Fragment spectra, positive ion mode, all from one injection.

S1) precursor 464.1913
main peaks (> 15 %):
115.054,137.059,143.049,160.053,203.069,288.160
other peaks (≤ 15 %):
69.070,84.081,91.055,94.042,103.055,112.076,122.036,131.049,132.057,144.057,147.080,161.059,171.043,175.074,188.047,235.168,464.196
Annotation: Small ions: 115.054 C9H7+, 91.055 C7H7+, 69.070 C5H9+. Elutes at 270 s.

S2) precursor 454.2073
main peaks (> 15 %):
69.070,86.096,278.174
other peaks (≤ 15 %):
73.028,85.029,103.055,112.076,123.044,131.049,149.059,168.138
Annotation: Small ions: 131.049 C9H7O+, 123.044 C7H7O2+, 112.076 C6H10NO+, 103.055 C8H7+, 86.096 C5H12N+, 69.070 C5H9+. Elutes at 271 s.

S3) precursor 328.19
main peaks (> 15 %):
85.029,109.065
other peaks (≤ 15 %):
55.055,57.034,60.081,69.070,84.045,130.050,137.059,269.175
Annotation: Small ions: 130.050 C5H8NO3+, 109.065 C7H9O+, 85.029 C4H5O2+, 84.045 C4H6NO+, 60.081 C3H10N+. Elutes at 272 s.

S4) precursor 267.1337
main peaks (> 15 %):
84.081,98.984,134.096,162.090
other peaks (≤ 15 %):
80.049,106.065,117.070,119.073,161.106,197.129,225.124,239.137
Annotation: Small ions: 134.096 C9H12N+, 106.065 C7H8N+, 84.081 C5H10N+, 80.049 C5H6N+. Elutes at 272 s.

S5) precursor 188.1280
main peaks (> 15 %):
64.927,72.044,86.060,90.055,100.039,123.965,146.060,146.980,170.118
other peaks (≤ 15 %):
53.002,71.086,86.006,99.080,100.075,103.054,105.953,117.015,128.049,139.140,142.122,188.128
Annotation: Small ions: 170.118 C9H16NO2+, 100.039 C4H6NO2+, 99.080 C6H11O+, 90.055 C3H8NO2+, 86.060 C4H8NO+, 72.044 C3H6NO+, 71.086 C5H11+. Elutes at 272 s.

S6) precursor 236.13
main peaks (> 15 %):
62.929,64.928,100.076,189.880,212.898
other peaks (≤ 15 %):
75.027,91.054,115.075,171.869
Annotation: Likely inorganic or metal-containing ion. Estimated probability 0.80. Elutes at 273 s.

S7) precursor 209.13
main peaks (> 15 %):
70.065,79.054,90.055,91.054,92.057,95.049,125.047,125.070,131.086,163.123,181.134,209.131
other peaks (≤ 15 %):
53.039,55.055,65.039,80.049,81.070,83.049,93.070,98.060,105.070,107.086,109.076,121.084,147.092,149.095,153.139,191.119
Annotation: Small ions: 163.123 C10H15N2+, 153.139 C9H17N2+, 147.092 C9H11N2+, 131.086 C10H11+, 109.076 C6H9N2+, 107.086 C8H11+, 105.070 C8H9+, 98.060 C5H8NO+, 95.049 C6H7O+, 93.070 C7H9+, 91.054 C7H7+, 90.055 C3H8NO2+, 83.049 C5H7O+, 81.070 C6H9+, 80.049 C5H6N+, 79.054 C6H7+, 70.065 C4H8N+, 65.039 C5H5+, 55.055 C4H7+, 53.039 C4H5+. Elutes at 274 s.

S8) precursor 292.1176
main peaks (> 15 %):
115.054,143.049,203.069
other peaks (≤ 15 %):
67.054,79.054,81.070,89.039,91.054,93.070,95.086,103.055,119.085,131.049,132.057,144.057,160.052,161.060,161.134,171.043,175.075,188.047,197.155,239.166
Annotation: Small ions: 143.049 C10H7O+, 115.054 C9H7+, 91.054 C7H7+. Elutes at 275 s.

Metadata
Source: Homo sapiens
Instrument: Q Exactive
Preparation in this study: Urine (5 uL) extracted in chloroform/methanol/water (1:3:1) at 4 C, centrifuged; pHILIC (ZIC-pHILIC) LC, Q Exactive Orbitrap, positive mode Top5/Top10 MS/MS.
Clinical group: resistant hypertension patients
Smoking: NonSmoker
Material: urine
Extract: chloroform/methanol/water (1:3:1)
Method: pHILIC, Q Exactive, positive mode MS/MS
Project: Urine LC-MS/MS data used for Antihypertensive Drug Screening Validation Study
